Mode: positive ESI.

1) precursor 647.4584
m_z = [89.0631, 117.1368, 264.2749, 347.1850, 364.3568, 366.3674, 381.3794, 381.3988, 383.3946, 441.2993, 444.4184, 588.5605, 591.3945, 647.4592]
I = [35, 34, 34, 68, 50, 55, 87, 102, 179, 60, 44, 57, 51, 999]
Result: Ion formula probably C42H64O3P+. This spectrum alone may not be enough to confirm it. It comes off at 12.0 min.

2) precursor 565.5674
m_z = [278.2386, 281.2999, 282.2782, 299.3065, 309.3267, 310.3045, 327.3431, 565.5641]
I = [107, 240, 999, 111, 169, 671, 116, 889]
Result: Likely N-[2-(hexadecanoylamino)ethyl]octadecanamide, CCCCCCCCCCCCCCCCCC(=O)NCCNC(=O)CCCCCCCCCCCCCCC or a close isomer (C36H72N2O2, [M+H]+). Likely class: Fatty Acyls. This scan alone may not settle the call. Estimated probability 0.74. It comes off at 12.1 min.
Structure candidates for C36H72N2O2 [M+H]+, most likely first: N-[2-(hexadecanoylamino)ethyl]octadecanamide, CCCCCCCCCCCCCCCCCC(=O)NCCNC(=O)CCCCCCCCCCCCCCC 74%; other 26%
Fragment ions: m/z 282.2782 C18H36NO+; m/z 299.3065 C18H39N2O+; m/z 309.3267 C20H41N2+; m/z 565.5641 C36H73N2O2+ (precursor)

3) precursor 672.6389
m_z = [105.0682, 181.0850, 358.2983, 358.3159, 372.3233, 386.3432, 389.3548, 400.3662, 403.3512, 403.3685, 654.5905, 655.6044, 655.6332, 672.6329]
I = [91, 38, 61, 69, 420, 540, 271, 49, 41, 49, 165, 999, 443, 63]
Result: Reads as inorganic or metal-containing ion. Estimated probability 0.80. It comes off at 12.1 min.

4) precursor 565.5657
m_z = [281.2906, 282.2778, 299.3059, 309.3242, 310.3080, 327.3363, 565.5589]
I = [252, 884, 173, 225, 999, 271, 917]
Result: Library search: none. Ranked ion formulas (unconfirmed): C36H73N2O2+ (77% of fragment height). The first would be C36H72N2O2 as [M+H]+. If C36H73N2O2+: fragment formulas: 327.3363 C20H43N2O+, 310.3080 C20H40NO+, 309.3242 C20H41N2+, 299.3059 C18H39N2O+, 282.2778 C18H36NO+. It comes off at 12.1 min.

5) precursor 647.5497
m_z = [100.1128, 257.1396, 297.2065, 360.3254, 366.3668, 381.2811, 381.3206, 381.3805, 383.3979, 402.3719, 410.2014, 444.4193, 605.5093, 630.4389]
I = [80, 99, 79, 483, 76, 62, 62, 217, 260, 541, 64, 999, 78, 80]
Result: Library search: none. No confident formula. Fragments with one fitting formula: 100.1128 C6H14N+. It comes off at 12.2 min.

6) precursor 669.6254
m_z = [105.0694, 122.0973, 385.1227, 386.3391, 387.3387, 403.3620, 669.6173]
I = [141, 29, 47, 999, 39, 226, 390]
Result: [M+H]+ of C44H80N2O2; a weak lead is CCCCCCCCCCCCCCCCCC(=O)NCc1cccc(CNC(=O)CCCCCCCCCCCCCCCCC)c1 or something close to it. Estimated probability 0.60. It comes off at 12.4 min.
Structure candidates for C44H80N2O2 [M+H]+, most likely first: CCCCCCCCCCCCCCCCCC(=O)NCc1cccc(CNC(=O)CCCCCCCCCCCCCCCCC)c1 60%; other 40%
Fragment ions: m/z 105.0694 C8H9+; m/z 386.3391 C26H44NO+

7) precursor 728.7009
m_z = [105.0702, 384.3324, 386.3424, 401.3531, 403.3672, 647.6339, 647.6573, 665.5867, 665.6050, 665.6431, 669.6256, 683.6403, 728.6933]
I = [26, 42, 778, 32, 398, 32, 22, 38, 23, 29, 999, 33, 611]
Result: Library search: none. Ranked ion formulas (unconfirmed): C47H90N3O2+ (84% of fragment height). Losses from the precursor: C3H9N to 669.6256. It comes off at 12.4 min.

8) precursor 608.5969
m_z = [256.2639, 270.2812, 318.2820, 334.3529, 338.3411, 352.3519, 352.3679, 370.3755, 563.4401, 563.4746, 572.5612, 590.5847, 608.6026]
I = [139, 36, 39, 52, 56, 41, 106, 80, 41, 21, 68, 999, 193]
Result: Ion C39H78NO3+, likely [M+H]+ of C39H77NO3; structure open. Likely class: Sphingolipids. Estimated probability 0.89. It comes off at 12.4 min.
Fragment ions: m/z 256.2639 C16H34NO+; m/z 338.3411 C22H44NO+; m/z 590.5847 C39H76NO2+; m/z 608.6026 C39H78NO3+ (precursor)

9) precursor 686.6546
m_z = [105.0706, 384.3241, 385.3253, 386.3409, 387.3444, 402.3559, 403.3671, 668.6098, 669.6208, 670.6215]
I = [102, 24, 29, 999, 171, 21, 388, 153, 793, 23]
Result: Ion C44H84N3O2+, likely [M+NH4]+ of C44H80N2O2; structure open. Estimated probability 0.80. It comes off at 12.4 min.
Structure candidates for C44H80N2O2 [M+NH4]+, most likely first: CCCCCCCCCCCCCCCCCC(=O)NCc1cccc(CNC(=O)CCCCCCCCCCCCCCCCC)c1 48%; CCCCCCCCCCCCCCCCCC(=O)NCc1ccc(CNC(=O)CCCCCCCCCCCCCCCCC)cc1 3%; other 49%
Fragment ions: m/z 105.0706 C8H9+; m/z 386.3409 C26H44NO+; m/z 403.3671 C26H47N2O+

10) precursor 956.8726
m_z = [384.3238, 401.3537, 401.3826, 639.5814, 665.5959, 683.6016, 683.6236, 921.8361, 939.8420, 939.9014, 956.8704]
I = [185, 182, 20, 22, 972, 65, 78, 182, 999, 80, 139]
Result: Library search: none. No confident formula. Losses from the precursor: NH3 to 939.8420, H2O + NH3 to 921.8361. It comes off at 12.4 min.

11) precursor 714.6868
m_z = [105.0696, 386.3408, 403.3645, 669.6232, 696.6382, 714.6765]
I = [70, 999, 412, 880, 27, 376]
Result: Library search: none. Ranked ion formulas (unconfirmed): C46H88N3O2+ (90% of fragment height). It comes off at 12.4 min.

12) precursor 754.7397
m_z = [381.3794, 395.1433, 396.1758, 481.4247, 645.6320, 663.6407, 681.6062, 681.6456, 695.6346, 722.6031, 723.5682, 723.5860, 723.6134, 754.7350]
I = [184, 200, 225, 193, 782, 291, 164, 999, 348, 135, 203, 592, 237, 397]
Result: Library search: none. No confident formula. It comes off at 12.4 min.

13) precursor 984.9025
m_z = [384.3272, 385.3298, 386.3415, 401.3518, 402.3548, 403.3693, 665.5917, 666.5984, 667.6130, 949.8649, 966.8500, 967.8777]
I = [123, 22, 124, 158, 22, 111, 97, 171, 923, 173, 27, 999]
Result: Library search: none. No confident formula. Losses from the precursor: NH3 to 967.8777, H2O + NH3 to 949.8649. It comes off at 12.6 min.

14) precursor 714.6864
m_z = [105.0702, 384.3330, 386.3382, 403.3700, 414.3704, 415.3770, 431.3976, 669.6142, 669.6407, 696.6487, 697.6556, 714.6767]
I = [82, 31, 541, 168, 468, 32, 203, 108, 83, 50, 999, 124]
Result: Ion C46H88N3O2+, likely [M+NH4]+ of C46H84N2O2; structure open. Estimated probability 0.74. It comes off at 13.1 min.
Structure candidates for C46H84N2O2 [M+NH4]+, most likely first: CCCCCCCCCCCCCCCCCCCC(=O)NCc1cccc(CNC(=O)CCCCCCCCCCCCCCCCC)c1 (in silico) 16%; other 84%
Fragment ions: m/z 105.0702 C8H9+; m/z 386.3382 C26H44NO+; m/z 403.3700 C26H47N2O+; m/z 414.3704 C28H48NO+; m/z 431.3976 C28H51N2O+; m/z 697.6556 C46H85N2O2+

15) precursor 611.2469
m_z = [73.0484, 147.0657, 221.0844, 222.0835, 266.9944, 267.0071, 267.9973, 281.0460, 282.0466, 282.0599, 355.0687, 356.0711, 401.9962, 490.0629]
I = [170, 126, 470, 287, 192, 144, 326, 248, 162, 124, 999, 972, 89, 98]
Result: Reads as siloxane background ion. Estimated probability 0.95. It comes off at 14.0 min.

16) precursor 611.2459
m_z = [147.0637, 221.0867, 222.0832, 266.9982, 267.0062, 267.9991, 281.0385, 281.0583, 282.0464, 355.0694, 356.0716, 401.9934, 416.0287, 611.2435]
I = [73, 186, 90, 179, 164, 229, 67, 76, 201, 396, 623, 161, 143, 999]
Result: Reads as siloxane background ion. Estimated probability 0.95. It comes off at 14.0 min.

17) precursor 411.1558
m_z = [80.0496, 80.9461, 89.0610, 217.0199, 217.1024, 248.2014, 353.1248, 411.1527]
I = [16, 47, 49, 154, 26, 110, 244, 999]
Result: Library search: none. No confident formula. Fragments with one fitting formula: 89.0610 C4H9O2+, 80.0496 C5H6N+. It comes off at 14.1 min.

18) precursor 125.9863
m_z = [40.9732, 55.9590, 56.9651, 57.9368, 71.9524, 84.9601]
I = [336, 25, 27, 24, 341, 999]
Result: Reads as inorganic or metal-containing ion. Estimated probability 0.80. It comes off at 14.1 min.

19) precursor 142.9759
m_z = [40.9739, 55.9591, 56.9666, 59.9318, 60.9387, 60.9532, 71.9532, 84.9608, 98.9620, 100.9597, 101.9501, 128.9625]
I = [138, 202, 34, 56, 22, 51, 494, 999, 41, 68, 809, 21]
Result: Reads as inorganic or metal-containing ion. Estimated probability 0.80. It comes off at 14.1 min.

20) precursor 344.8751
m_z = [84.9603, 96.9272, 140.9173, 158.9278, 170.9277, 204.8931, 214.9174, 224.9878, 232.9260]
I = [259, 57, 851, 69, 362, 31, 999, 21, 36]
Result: Reads as inorganic or metal-containing ion. Estimated probability 0.80. It comes off at 14.1 min.

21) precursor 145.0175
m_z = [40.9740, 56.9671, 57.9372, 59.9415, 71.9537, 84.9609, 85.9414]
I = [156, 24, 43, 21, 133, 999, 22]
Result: Reads as inorganic or metal-containing ion. Estimated probability 0.80. It comes off at 14.1 min.

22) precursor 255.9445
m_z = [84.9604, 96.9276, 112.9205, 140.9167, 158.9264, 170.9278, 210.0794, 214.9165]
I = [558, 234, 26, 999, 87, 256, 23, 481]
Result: Reads as inorganic or metal-containing ion. Estimated probability 0.80. It comes off at 14.1 min.

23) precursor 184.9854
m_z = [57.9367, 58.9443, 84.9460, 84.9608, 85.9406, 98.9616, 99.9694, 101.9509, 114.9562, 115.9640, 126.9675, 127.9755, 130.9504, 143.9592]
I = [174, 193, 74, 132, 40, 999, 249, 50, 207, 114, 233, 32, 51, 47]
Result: Reads as inorganic or metal-containing ion. Estimated probability 0.80. It comes off at 14.2 min.

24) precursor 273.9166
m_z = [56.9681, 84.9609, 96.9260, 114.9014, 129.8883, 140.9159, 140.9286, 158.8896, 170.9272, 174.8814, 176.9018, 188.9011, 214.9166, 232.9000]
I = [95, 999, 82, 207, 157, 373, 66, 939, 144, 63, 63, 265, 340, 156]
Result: Reads as inorganic or metal-containing ion. Estimated probability 0.80. It comes off at 14.2 min.

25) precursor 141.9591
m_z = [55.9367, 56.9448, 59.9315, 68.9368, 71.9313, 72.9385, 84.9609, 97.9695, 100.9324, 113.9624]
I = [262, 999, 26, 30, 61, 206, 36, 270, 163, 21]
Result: Reads as inorganic or metal-containing ion. Estimated probability 0.80. It comes off at 14.2 min.

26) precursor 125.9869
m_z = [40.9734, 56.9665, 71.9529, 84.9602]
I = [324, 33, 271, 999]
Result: Reads as inorganic or metal-containing ion. Estimated probability 0.80. It comes off at 14.2 min.

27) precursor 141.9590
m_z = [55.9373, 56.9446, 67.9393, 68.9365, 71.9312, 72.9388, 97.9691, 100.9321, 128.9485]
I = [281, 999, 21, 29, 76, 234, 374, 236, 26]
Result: Reads as inorganic or metal-containing ion. Estimated probability 0.80. It comes off at 14.2 min.

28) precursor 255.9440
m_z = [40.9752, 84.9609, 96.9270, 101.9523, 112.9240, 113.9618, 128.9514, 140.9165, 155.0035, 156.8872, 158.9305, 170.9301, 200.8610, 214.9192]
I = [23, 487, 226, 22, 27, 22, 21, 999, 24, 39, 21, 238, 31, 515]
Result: Reads as inorganic or metal-containing ion. Estimated probability 0.80. It comes off at 14.2 min.

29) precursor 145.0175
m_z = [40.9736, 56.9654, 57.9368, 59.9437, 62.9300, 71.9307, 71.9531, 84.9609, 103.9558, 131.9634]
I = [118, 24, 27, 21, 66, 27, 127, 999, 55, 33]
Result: Reads as inorganic or metal-containing ion. Estimated probability 0.80. It comes off at 14.2 min.

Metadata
Source given for the study: unidentified soil organisms
MS platform: TripleTOF 5600
Study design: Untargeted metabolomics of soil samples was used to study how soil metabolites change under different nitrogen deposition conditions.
Method: positive mode, TripleTOF 5600
Material: soil
Data set: Nitrogen deposition soil samples
MassIVE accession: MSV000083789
